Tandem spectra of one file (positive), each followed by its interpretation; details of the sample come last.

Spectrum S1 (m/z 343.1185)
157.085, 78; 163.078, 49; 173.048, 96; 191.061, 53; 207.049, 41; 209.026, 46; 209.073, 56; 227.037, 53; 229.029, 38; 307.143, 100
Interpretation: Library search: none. Formula: undetermined. Precursor loses HCl to 307.143. Elutes at 4.7 min.

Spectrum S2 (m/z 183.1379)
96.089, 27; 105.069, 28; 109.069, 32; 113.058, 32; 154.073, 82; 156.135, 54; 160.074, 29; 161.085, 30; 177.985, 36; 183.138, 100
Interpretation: Best ion formula, uncertain: C11H19O2+. Much of the strong signal is not assigned to this ion. Elutes at 4.7 min.

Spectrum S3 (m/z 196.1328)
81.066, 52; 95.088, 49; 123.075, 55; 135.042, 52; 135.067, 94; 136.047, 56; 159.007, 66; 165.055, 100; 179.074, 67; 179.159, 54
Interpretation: Best ion formula, uncertain: C9H19NNaO2+. Another ion of the same compound would help confirm this. Much of the strong signal is not assigned to this ion. Elutes at 4.7 min.

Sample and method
Study organism: Homo sapiens
MS platform: maXis
Preparation in this study: Products extracted in 50:50 ethanol/water, dried, resuspended with internal standards (fluconazole, amitriptyline); UPLC C18 column, maXis Q-TOF, positive ESI, data-dependent MS/MS, m/z 80-2000.
Material: personal beauty product
Method: UPLC-Q-TOF maXis positive mode
Data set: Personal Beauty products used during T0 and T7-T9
